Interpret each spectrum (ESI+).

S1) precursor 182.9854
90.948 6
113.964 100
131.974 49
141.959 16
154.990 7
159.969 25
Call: Reads as inorganic or metal-containing ion. Elutes at 574 s.

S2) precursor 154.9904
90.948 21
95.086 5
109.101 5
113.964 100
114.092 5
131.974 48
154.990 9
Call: Likely iron adduct ion: FeC4H7N2O+. Elutes at 576 s.

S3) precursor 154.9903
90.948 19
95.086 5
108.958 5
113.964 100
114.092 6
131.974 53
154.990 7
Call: Reads as inorganic or metal-containing ion. Elutes at 582 s.

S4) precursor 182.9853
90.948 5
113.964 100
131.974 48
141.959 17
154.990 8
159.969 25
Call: Reads as inorganic or metal-containing ion. Elutes at 585 s.

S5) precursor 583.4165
81.070 25 C6H9+
93.070 41 C7H9+
95.086 25 C7H11+
105.070 41 C8H9+
107.086 53 C8H11+
109.101 30 C8H13+
119.086 76 C9H11+
121.101 100 C9H13+
131.086 36 C10H11+
133.101 42 C10H13+
135.117 43 C10H15+
143.085 23 C11H11+
145.101 53 C11H13+
157.101 37 C12H13+
159.117 35 C12H15+
173.132 30 C13H17+
183.117 30 C14H15+
491.351 29 C33H47O3+
Call: Best ion formula, uncertain: C40H55O3+. Another ion of the same compound would help confirm this. Elutes at 591 s.

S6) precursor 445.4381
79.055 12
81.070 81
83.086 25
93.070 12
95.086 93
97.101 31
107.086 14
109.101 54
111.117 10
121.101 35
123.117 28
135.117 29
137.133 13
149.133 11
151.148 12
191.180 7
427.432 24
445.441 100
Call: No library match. Formula candidates: C29H58NaO+ (92% of fragment height). By mass alone: 151.148 C11H19+, 149.133 C11H17+, 137.133 C10H17+, 135.117 C10H15+, 123.117 C9H15+, 121.101 C9H13+, 111.117 C8H15+, 109.101 C8H13+, 107.086 C8H11+, 97.101 C7H13+, 95.086 C7H11+, 93.070 C7H9+, 83.086 C6H11+, 81.070 C6H9+, 79.055 C6H7+. Elutes at 593 s.

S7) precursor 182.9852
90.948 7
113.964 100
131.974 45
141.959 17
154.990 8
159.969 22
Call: Reads as inorganic or metal-containing ion. Elutes at 594 s.

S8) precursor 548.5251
81.070 75 C6H9+
83.086 37 C6H11+
93.070 9 C7H9+
95.086 100 C7H11+
97.101 43 C7H13+
109.101 64 C8H13+
111.044 10 C6H7O2+
111.117 22 C8H15+
121.101 31 C9H13+
123.117 39 C9H15+
135.117 21 C10H15+
137.133 22 C10H17+
151.148 9 C11H19+
165.164 9 C12H21+
427.429 24
445.440 45 C31H57O+
463.452 25 C31H59O2+
481.461 24 C31H61O3+
Call: Best ion formula, uncertain: C32H70NO5+. Elutes at 595 s.

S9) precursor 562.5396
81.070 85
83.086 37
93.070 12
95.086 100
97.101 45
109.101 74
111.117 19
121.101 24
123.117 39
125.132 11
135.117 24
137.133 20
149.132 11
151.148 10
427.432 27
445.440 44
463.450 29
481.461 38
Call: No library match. Formula: undetermined. By mass alone: 151.148 C11H19+, 149.132 C11H17+, 137.133 C10H17+, 135.117 C10H15+, 125.132 C9H17+, 123.117 C9H15+, 121.101 C9H13+, 111.117 C8H15+, 109.101 C8H13+, 97.101 C7H13+, 95.086 C7H11+, 93.070 C7H9+, 83.086 C6H11+, 81.070 C6H9+. Elutes at 596 s.

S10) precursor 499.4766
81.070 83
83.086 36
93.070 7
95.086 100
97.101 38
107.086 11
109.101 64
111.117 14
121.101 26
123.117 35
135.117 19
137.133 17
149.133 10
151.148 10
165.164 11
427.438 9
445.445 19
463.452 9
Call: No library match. Formula: undetermined. Losses from the precursor: 3 H2O to 445.445. By mass alone: 165.164 C12H21+, 151.148 C11H19+, 149.133 C11H17+, 137.133 C10H17+, 135.117 C10H15+, 123.117 C9H15+, 121.101 C9H13+, 111.117 C8H15+, 109.101 C8H13+, 107.086 C8H11+, 97.101 C7H13+, 95.086 C7H11+, 93.070 C7H9+, 83.086 C6H11+, 81.070 C6H9+. Elutes at 599 s.

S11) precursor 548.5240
81.070 88 C6H9+
83.086 35 C6H11+
93.070 9 C7H9+
95.086 100 C7H11+
97.101 47 C7H13+
109.101 76 C8H13+
111.044 11 C6H7O2+
111.117 22 C8H15+
121.101 28 C9H13+
123.117 40 C9H15+
135.117 21 C10H15+
137.133 20 C10H17+
149.133 10 C11H17+
151.149 12 C11H19+
427.429 19
445.440 36 C31H57O+
463.451 31 C31H59O2+
481.460 30
Call: Best ion formula, uncertain: C32H70NO5+. Elutes at 601 s.

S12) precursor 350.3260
85.101 15 C6H13+
89.060 94
107.071 7 C4H11O3+
133.086 19
151.097 100 C6H15O4+
333.302 10
Call: Tentatively 2-[2-(2-tridecoxyethoxy)ethoxy]ethanol, CCCCCCCCCCCCCOCCOCCOCCO or a related isomer (C19H40O4, [M+NH4]+). Elutes at 601 s.
Chance of each structure for C19H40O4 [M+NH4]+: 2-[2-(2-tridecoxyethoxy)ethoxy]ethanol, CCCCCCCCCCCCCOCCOCCOCCO, p=0.45; 2-[2-[2-(11-methyldodecoxy)ethoxy]ethoxy]ethanol, CC(C)CCCCCCCCCCOCCOCCOCCO, p=0.07; something else, p=0.48

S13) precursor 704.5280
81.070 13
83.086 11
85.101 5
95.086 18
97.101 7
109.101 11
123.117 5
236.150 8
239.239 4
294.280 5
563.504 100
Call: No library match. Formula: undetermined. By mass alone: 123.117 C9H15+, 109.101 C8H13+, 97.101 C7H13+, 95.086 C7H11+, 83.086 C6H11+, 81.070 C6H9+. Elutes at 602 s.

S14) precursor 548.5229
81.070 74 C6H9+
83.086 31 C6H11+
95.086 100 C7H11+
97.101 44 C7H13+
109.101 66 C8H13+
111.044 9 C6H7O2+
111.117 23 C8H15+
121.101 23 C9H13+
123.117 37 C9H15+
135.117 22 C10H15+
137.133 18 C10H17+
149.132 9 C11H17+
151.148 10 C11H19+
163.148 11 C12H19+
427.431 25
445.441 43 C31H57O+
463.450 28 C31H59O2+
481.462 30 C31H61O3+
Call: Best ion formula, uncertain: C32H70NO5+. Elutes at 607 s.

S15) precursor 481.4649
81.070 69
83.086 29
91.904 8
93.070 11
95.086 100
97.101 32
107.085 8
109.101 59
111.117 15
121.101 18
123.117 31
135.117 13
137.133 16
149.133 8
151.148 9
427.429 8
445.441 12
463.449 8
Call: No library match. Formula: undetermined. By mass alone: 151.148 C11H19+, 149.133 C11H17+, 137.133 C10H17+, 135.117 C10H15+, 123.117 C9H15+, 121.101 C9H13+, 111.117 C8H15+, 109.101 C8H13+, 107.085 C8H11+, 97.101 C7H13+, 95.086 C7H11+, 93.070 C7H9+, 83.086 C6H11+, 81.070 C6H9+. Elutes at 608 s.

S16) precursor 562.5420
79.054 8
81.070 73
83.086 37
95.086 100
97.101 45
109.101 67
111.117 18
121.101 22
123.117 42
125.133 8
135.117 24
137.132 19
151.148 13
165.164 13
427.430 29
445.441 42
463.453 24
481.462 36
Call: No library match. Formula: undetermined. By mass alone: 165.164 C12H21+, 151.148 C11H19+, 137.132 C10H17+, 135.117 C10H15+, 125.133 C9H17+, 123.117 C9H15+, 111.117 C8H15+, 109.101 C8H13+, 97.101 C7H13+, 95.086 C7H11+, 83.086 C6H11+, 81.070 C6H9+, 79.054 C6H7+. Elutes at 608 s.

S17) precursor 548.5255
81.070 69 C6H9+
83.086 36 C6H11+
93.070 10 C7H9+
95.086 100 C7H11+
97.101 40 C7H13+
109.101 63 C8H13+
111.045 10 C6H7O2+
111.117 21 C8H15+
121.101 21 C9H13+
123.117 34 C9H15+
135.117 15 C10H15+
137.132 18 C10H17+
149.133 10 C11H17+
269.038 10
427.431 19
445.440 27 C31H57O+
463.449 22
481.462 28 C31H61O3+
Call: Best ion formula, uncertain: C32H70NO5+. Elutes at 610 s.

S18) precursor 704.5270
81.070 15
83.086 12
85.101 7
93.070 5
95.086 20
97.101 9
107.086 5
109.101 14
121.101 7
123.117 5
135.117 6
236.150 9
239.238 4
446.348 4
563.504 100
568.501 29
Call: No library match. Formula candidates: C45H70NO5+ (94% of fragment height). By mass alone: 135.117 C10H15+, 123.117 C9H15+, 121.101 C9H13+, 109.101 C8H13+, 97.101 C7H13+, 95.086 C7H11+, 93.070 C7H9+, 85.101 C6H13+, 83.086 C6H11+, 81.070 C6H9+. Elutes at 611 s.

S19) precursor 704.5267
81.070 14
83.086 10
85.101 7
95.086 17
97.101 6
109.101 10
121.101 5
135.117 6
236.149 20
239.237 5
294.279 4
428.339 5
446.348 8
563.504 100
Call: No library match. Formula candidates: C45H70NO5+ (92% of fragment height). By mass alone: 135.117 C10H15+, 109.101 C8H13+, 97.101 C7H13+, 95.086 C7H11+, 85.101 C6H13+, 83.086 C6H11+, 81.070 C6H9+. Elutes at 620 s.

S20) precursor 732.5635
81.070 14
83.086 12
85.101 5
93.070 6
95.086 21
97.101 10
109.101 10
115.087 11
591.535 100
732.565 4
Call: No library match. Formula: undetermined. By mass alone: 115.087 C5H11N2O+, 109.101 C8H13+, 97.101 C7H13+, 95.086 C7H11+, 93.070 C7H9+, 83.086 C6H11+, 81.070 C6H9+. Elutes at 621 s.

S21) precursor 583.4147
81.070 24 C6H9+
93.070 43 C7H9+
95.086 30 C7H11+
105.070 37 C8H9+
107.086 49 C8H11+
109.101 47 C8H13+
119.086 68 C9H11+
121.101 100 C9H13+
131.086 29 C10H11+
133.101 45 C10H13+
135.117 32 C10H15+
143.086 25 C11H11+
145.101 46 C11H13+
157.101 38 C12H13+
159.117 30 C12H15+
171.117 21 C13H15+
173.133 26 C13H17+
183.116 21 C14H15+
Call: Best ion formula, uncertain: C40H55O3+. Elutes at 628 s.

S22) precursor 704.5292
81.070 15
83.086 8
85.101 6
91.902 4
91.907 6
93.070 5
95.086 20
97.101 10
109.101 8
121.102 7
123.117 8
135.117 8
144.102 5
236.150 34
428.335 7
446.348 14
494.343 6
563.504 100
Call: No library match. Formula: undetermined. By mass alone: 144.102 C7H14NO2+, 135.117 C10H15+, 123.117 C9H15+, 109.101 C8H13+, 97.101 C7H13+, 95.086 C7H11+, 85.101 C6H13+, 83.086 C6H11+, 81.070 C6H9+. Elutes at 634 s.

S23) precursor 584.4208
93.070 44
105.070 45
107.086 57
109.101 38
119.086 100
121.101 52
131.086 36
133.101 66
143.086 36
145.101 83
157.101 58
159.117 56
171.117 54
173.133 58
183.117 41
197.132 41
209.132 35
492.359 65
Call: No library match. Formula candidates: C38H54N3O2+ (100% of fragment height). By mass alone: 173.133 C13H17+, 171.117 C13H15+, 159.117 C12H15+, 157.101 C12H13+, 145.101 C11H13+, 143.086 C11H11+, 133.101 C10H13+, 131.086 C10H11+, 121.101 C9H13+, 119.086 C9H11+, 109.101 C8H13+, 107.086 C8H11+, 105.070 C8H9+, 93.070 C7H9+. Elutes at 635 s.

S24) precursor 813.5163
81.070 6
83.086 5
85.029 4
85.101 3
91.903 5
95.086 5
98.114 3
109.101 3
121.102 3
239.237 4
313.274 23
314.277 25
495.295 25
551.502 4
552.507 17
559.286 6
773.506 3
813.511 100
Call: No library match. Formula: undetermined. By mass alone: 109.101 C8H13+, 95.086 C7H11+, 85.101 C6H13+, 85.029 C4H5O2+, 83.086 C6H11+, 81.070 C6H9+. Elutes at 635 s.

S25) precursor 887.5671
459.217 7 C29H31O5+
460.226 4
461.234 5
473.237 7
487.251 3 C34H33NO2+•
515.244 5
517.261 2
519.237 2 C29H33N3O6+•
533.254 11 C33H33N4O3+
539.244 3 C34H35O6+
547.270 3 C34H35N4O3+
575.268 7 C37H37NO5+•
593.273 10
609.267 2
799.550 2
809.537 3 C53H69N4O3+
827.549 11 C53H71N4O4+
887.567 100 C55H75N4O6+ (precursor)
Call: Best ion formula, uncertain: C55H75N4O6+. Elutes at 636 s.

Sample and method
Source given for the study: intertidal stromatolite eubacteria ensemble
Acquired on: Q Exactive
Preparation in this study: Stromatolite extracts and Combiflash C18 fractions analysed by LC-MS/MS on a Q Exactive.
Run details: setting: intertidal pool; flag: 1; material: stromatolite
Title: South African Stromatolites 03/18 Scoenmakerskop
